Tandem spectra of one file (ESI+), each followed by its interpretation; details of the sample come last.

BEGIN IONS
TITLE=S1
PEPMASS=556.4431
85.1011 17 C6H13+
89.0594 98 C4H9O2+
117.0909 14 C6H13O2+
133.0860 78 C6H13O3+
177.1134 48 C11H15NO+•
221.1380 15 C10H21O5+
257.2440 17
301.2748 16 C21H35N+•
371.2281 40 C16H35O9+
539.4173 100
540.4155 17
553.3038 27
553.3614 16
556.4410 44 precursor
END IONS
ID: Ion formula C28H62NO9+; adduct and structure open. Likely class: Organooxygen compounds. Estimated probability 1.00. RT = 4.6 min

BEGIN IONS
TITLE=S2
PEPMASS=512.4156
85.1007 11 C6H13+
89.0596 94 C4H9O2+
133.0862 92 C6H13O3+
169.1928 12
177.1107 50 C8H17O4+
184.0730 25 C9H12O4+•
213.2225 24
301.2715 19
327.2002 39 C14H31O8+
495.3887 100 C26H55O8+ loss of NH3
496.3949 20
509.3369 11
510.3493 32
512.4201 14 precursor
END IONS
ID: [M+NH4]+ of C26H54O8; a weak lead is Dodecylheptaglycol, CCCCCCCCCCCCOCCOCCOCCOCCOCCOCCOCCO or something close to it. Likely class: Organooxygen compounds. Estimated probability 0.66. RT = 4.7 min.
Possible structures for C26H54O8 [M+NH4]+ (probability): Dodecylheptaglycol, CCCCCCCCCCCCOCCOCCOCCOCCOCCOCCOCCO 0.66; other 0.34

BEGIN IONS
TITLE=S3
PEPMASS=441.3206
89.0595 100
93.0697 14 C7H9+
105.0438 10
121.0627 64
133.0861 69
165.0903 76 C10H13O2+
177.1151 17
209.1210 16
247.2050 31 C17H27O+
291.2310 28 C19H31O2+
315.1829 78
316.1827 16
439.2625 45
441.3210 12 precursor
END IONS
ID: Likely formula C25H44O6 ([M+H]+, ion C25H45O6+). This scan alone may not settle the call. Estimated probability 0.70. RT = 4.7 min.
Possible structures for C25H44O6 [M+H]+ (probability): CCCCCCCCCc1ccc(OCCOCCOCCOCCOCCO)cc1 0.24; CC(C)CCCCCCc1ccc(OCCOCCOCCOCCOCCO)cc1 0.03; CCCCCCCCCc1ccccc1OCCOCCOCCOCCOCCO 0.03; other 0.70

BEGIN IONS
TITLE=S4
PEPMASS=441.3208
85.0997 15
89.0597 34
91.0536 15 C7H7+
121.0643 79 C8H9O+
122.0681 13
127.1490 24
133.0848 99
165.0913 51 C10H13O2+
177.1130 32
209.1176 18 C12H17O3+
247.2045 17 C17H27O+
291.2306 40 C19H31O2+
315.1790 100 C16H27O6+
439.2618 41
END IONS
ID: [M+H]+ of C25H44O6; a weak lead is CCCCCCCCCc1ccc(OCCOCCOCCOCCOCCO)cc1 or something close to it. Estimated probability 0.50. RT = 4.7 min.
Possible structures for C25H44O6 [M+H]+ (probability): CCCCCCC(C)(C)c1ccc(OCCOCCOCCOCCOCCO)cc1 0.23; CCCCCCCCCc1ccc(OCCOCCOCCOCCOCCO)cc1 0.22; other 0.55

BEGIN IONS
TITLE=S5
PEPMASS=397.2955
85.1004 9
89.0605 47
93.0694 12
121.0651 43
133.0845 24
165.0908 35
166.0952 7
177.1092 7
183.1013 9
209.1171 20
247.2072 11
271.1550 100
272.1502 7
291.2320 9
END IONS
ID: Tentative composition C23H41O5+. This scan alone may not settle the call. RT = 4.8 min

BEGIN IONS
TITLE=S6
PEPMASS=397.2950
81.0723 19
85.1000 25 C6H13+
89.0596 46
121.0649 95 C8H9O+
133.0865 39
134.0916 20
165.0918 93
166.0928 25
209.1215 24
227.1254 17
247.2047 19 C17H27O+
271.1546 100 C14H23O5+
395.2404 15
395.2711 17
END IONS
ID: Tentative composition C23H41O5+. This scan alone may not settle the call. Estimated probability 0.77. RT = 4.8 min

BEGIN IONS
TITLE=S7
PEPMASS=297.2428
79.0552 15
81.0696 14 C6H9+
85.0644 14 C5H9O+
93.0690 17 C7H9+
95.0861 26 C7H11+
121.0988 13
135.1174 14 C10H15+
139.1126 86
149.1314 13 C11H17+
243.2127 16
251.2362 36 C17H31O+ loss of CH2O2
261.2185 20
279.2308 100 C18H31O2+ loss of H2O
280.2338 35
END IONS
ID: Likely formula C18H32O3 ([M+H]+, ion C18H33O3+). Estimated probability 0.87. RT = 4.8 min

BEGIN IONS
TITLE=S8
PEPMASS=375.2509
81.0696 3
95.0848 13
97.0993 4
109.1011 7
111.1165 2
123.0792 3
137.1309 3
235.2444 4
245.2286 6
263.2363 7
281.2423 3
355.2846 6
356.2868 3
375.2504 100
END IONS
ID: Tentative composition C23H35O4+. This scan alone may not settle the call. RT = 4.8 min

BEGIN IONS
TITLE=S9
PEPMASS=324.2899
79.0547 9 C6H7+
81.0702 24 C6H9+
95.0866 29
97.1047 8
109.1005 16 C8H13+
123.1136 7
147.1157 8 C11H15+
149.1297 8
161.1329 10 C12H17+
245.2239 9
263.2375 24 C18H31O+ loss of C2H7NO
306.2778 18 C20H36NO+ loss of H2O
307.2613 27 C20H35O2+ loss of NH3
324.2888 100 precursor
END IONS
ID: Ion formula C20H38NO2+; adduct and structure open. Estimated probability 1.00. RT = 4.9 min

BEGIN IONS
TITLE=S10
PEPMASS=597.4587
85.1020 12
87.0444 11 C4H7O2+
89.0597 100 C4H9O2+
111.1188 7
127.1484 9 C9H19+
133.0856 98 C6H13O3+
177.1120 50 C8H17O4+
183.2098 21 C13H27+
227.2377 10
271.2630 14 C17H35O2+
315.2865 10
415.2562 12
594.3369 11
597.4590 8 precursor
END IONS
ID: Likely formula C31H64O10 ([M+H]+, ion C31H65O10+). Estimated probability 0.81. RT = 4.9 min.
Possible structures for C31H64O10 [M+H]+ (probability): CCCCCCCCCCCCCOCCOCCOCCOCCOCCOCCOCCOCCOCCO 0.35; CCCCCCCCCCC(C)COCCOCCOCCOCCOCCOCCOCCOCCOCCO 0.04; CC(C)CCCCCCCCCCOCCOCCOCCOCCOCCOCCOCCOCCOCCO 0.04; CCCCCCCC(CCCCC)OCCOCCOCCOCCOCCOCCOCCOCCOCCO 0.03; other 0.54

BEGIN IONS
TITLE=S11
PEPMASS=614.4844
89.0596 88 C4H9O2+
113.1315 16 C8H17+
133.0854 77 C6H13O3+
177.1123 56 C8H17O4+
183.2093 13
221.1378 19 C10H21O5+
271.2615 25 C17H35O2+
315.2903 24 C19H39O3+
415.2539 24 C18H39O10+
509.3932 14
597.4598 100
598.4601 36
599.4635 14
614.4843 84 precursor
END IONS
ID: Ion formula C31H68NO10+; adduct and structure open. Estimated probability 0.98. RT = 4.9 min

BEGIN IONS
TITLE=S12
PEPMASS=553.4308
85.1011 11 C6H13+
87.0452 12
89.0594 100 C4H9O2+
125.1328 6 C9H17+
133.0862 94 C6H13O3+
177.1127 52 C8H17O4+
183.2095 12 C13H27+
221.1398 12
271.2654 13
308.1539 7
315.2928 15
371.2241 10
551.3240 6
553.4323 16 precursor
END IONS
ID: Likely formula C29H60O9 ([M+H]+, ion C29H61O9+). This scan alone may not settle the call. Estimated probability 0.91. RT = 5.0 min.
Possible structures for C29H60O9 [M+H]+ (probability): CCCCCCCCCCCCCOCCOCCOCCOCCOCCOCCOCCOCCO 0.32; CC(C)CCCCCCCCCCOCCOCCOCCOCCOCCOCCOCCOCCO 0.04; other 0.64

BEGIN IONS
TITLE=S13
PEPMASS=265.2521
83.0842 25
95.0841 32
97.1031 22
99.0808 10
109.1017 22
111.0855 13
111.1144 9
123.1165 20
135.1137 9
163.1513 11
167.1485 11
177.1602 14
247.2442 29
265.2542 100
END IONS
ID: Fragments with one fitting formula: 123.1165 C9H15+, 109.1017 C8H13+, 99.0808 C6H11O+. RT = 5.0 min

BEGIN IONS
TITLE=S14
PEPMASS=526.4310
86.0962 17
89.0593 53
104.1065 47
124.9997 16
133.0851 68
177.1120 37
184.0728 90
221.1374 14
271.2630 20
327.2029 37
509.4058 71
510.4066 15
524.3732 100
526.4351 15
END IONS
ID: Mass differences fit NH3 to 509.4058. Fragments with one fitting formula: 104.1065 C5H14NO+, 89.0593 C4H9O2+, 86.0962 C5H12N+. RT = 5.0 min

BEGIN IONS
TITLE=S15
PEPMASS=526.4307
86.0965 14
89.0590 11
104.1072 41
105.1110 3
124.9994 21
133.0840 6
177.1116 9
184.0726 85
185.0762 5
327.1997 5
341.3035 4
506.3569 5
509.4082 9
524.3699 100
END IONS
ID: Fragments with one fitting formula: 104.1072 C5H14NO+, 89.0590 C4H9O2+, 86.0965 C5H12N+. RT = 5.1 min

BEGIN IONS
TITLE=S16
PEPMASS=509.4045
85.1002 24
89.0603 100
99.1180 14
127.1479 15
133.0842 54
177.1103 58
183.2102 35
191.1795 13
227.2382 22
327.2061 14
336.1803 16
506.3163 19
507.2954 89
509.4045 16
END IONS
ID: Tentative composition C27H57O8+. RT = 5.1 min

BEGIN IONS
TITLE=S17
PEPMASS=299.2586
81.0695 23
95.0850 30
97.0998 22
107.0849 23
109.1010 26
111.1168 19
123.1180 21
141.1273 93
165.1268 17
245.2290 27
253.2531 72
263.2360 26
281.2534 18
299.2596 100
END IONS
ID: Mass differences fit 2 H2O to 263.2360, CH2O2 to 253.2531. Ranked ion formulas (unconfirmed): C18H35O3+ 0.79. If C18H35O3+: peaks explained: 263.2360 C18H31O+, 253.2531 C17H33O+, 141.1273 C9H17O+, 111.1168 C8H15+, 109.1010 C8H13+, 107.0849 C8H11+, 95.0850 C7H11+, 81.0695 C6H9+. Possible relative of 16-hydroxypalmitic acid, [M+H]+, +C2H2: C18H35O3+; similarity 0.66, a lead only. RT = 5.1 min

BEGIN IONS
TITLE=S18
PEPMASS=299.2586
81.0695 22 C6H9+
83.0854 30 C6H11+
95.0852 21 C7H11+
97.1014 33 C7H13+
107.0853 12 C8H11+
109.1011 13 C8H13+
111.1173 25 C8H15+
123.1168 22 C9H15+
141.1275 100 C9H17O+
245.2270 36 C18H29+ loss of 3 H2O
253.2532 73 C17H33O+ loss of CH2O2
263.2378 42
281.2478 34 C18H33O2+ loss of H2O
299.2580 100 precursor
END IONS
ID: Likely formula C18H34O3 ([M+H]+, ion C18H35O3+). Estimated probability 0.89. RT = 5.2 min.
Possible structures for C18H34O3 [M+H]+ (probability): 10-Oxooctadecanoic acid, CCCCCCCCC(=O)CCCCCCCCC(=O)O 0.26; FA 18:1+1O, CCCCCCCCC1OC1CCCCCCCC(=O)O 0.05; other 0.69

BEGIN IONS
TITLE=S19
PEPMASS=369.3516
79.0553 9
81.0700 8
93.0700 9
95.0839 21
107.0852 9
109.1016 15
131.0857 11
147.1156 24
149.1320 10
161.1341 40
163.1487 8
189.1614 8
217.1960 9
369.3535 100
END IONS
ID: Fragments with one fitting formula: 149.1320 C11H17+, 147.1156 C11H15+, 131.0857 C10H11+, 109.1016 C8H13+, 107.0852 C8H11+, 93.0700 C7H9+, 81.0700 C6H9+. RT = 5.2 min

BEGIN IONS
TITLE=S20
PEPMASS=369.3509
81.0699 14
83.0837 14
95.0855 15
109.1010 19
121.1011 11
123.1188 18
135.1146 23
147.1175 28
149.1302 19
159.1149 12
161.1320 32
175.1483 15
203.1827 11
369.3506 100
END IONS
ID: Ion formula C27H45+; adduct and structure open. This scan alone may not settle the call. RT = 5.2 min

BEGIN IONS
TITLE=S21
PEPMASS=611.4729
85.1007 20 C6H13+
89.0594 100 C4H9O2+
99.1164 9 C7H15+
127.1466 7
133.0850 94 C6H13O3+
177.1115 49 C8H17O4+
197.2260 15 C14H29+
221.1381 8 C10H21O5+
241.2521 8 C16H33O+
285.2782 12 C18H37O2+
329.3033 15 C20H41O3+
415.2526 15 C18H39O10+
609.3591 26
611.4771 10 precursor
END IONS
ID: [M+H]+ of C32H66O10; a weak lead is CCCCCCCCCCCCCCOCCOCCOCCOCCOCCOCCOCCOCCOCCO or something close to it. Likely class: Organooxygen compounds. Estimated probability 0.51. RT = 5.3 min.
Possible structures for C32H66O10 [M+H]+ (probability): CCCCCCCCCCCCCCOCCOCCOCCOCCOCCOCCOCCOCCOCCO 0.40; other 0.60

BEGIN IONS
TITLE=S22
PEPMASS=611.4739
85.1014 13 C6H13+
89.0601 100 C4H9O2+
127.1484 8 C9H19+
133.0855 81 C6H13O3+
141.1618 11
175.0960 9 C8H15O4+
177.1112 49 C8H17O4+
221.1379 15 C10H21O5+
285.2742 11
327.1999 11 C14H31O8+
415.2551 16
549.3449 9
609.3600 79
611.4711 15 precursor
END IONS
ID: [M+H]+ of C32H66O10; a weak lead is CCCCCCCCCCCCCCOCCOCCOCCOCCOCCOCCOCCOCCOCCO or something close to it. Estimated probability 0.51. RT = 5.3 min.
Possible structures for C32H66O10 [M+H]+ (probability): CCCCCCCCCCCCCCOCCOCCOCCOCCOCCOCCOCCOCCOCCO 0.40; other 0.60

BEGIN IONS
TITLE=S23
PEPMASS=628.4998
85.1025 12
89.0592 90 C4H9O2+
133.0854 69 C6H13O3+
177.1119 47 C8H17O4+
197.2262 10 C14H29+
241.2518 10 C16H33O+
283.1692 11 C19H23O2+
285.2725 11
329.3035 17 C20H41O3+
415.2525 17 C18H39O10+
567.4512 10
611.4697 100 C32H67O10+ loss of NH3
612.4769 29
628.4961 88 precursor
END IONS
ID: [M+NH4]+ of C32H66O10; a weak lead is CCCCCCCCCCCCCCOCCOCCOCCOCCOCCOCCOCCOCCOCCO or something close to it. Estimated probability 0.52. RT = 5.3 min.
Possible structures for C32H66O10 [M+NH4]+ (probability): CCCCCCCCCCCCCCOCCOCCOCCOCCOCCOCCOCCOCCOCCO 0.44; other 0.56

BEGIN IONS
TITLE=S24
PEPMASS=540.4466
85.1008 21 C6H13+
89.0600 75
113.1324 11 C8H17+
133.0861 91
177.1124 48
221.1406 13
241.2571 12
283.1720 9
285.2803 16
327.2007 42 C14H31O8+
329.3050 18
523.4196 100 C28H59O8+ loss of NH3
524.4213 16
540.4457 33 precursor
END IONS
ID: [M+NH4]+ of C28H58O8; a weak lead is CCCCCCCCCCCCCCOCCOCCOCCOCCOCCOCCOCCO or something close to it. Estimated probability 0.50. RT = 5.4 min.
Possible structures for C28H58O8 [M+NH4]+ (probability): CCCCCCCCCCCCCCOCCOCCOCCOCCOCCOCCOCCO 0.50; other 0.50

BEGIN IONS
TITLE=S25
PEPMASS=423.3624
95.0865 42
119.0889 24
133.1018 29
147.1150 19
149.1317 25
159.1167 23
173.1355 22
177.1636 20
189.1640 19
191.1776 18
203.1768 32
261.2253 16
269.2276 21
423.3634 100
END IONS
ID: Tentative composition C30H47O+. RT = 5.4 min

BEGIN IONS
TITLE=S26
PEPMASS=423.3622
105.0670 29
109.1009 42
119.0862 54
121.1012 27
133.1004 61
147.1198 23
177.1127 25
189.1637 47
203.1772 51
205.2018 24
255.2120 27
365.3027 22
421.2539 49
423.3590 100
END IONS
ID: Ion formula C30H47O+; adduct and structure open. Some main peaks are unassigned, so the spectrum may be mixed. RT = 5.4 min

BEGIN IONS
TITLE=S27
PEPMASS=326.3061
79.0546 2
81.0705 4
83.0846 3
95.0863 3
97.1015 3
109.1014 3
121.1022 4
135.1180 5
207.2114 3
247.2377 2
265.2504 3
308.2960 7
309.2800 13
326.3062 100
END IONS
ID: Ion formula C20H40NO2+; adduct and structure open. This scan alone may not settle the call. RT = 5.4 min

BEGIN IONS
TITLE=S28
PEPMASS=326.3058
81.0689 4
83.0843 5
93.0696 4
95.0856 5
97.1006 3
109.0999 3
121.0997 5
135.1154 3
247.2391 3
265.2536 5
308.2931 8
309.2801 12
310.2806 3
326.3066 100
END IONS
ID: Ion formula C20H40NO2+; adduct and structure open. This scan alone may not settle the call. RT = 5.4 min

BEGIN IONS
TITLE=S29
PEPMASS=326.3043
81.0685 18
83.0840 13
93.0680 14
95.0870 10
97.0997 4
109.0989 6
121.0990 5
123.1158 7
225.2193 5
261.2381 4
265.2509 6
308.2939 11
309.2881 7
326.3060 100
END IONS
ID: Ion formula C20H40NO2+; adduct and structure open. RT = 5.5 min

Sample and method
Organism or sample type: Homo sapiens
MS platform: maXis
This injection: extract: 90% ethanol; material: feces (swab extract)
Data set: AMG 500 09202016
Keywords: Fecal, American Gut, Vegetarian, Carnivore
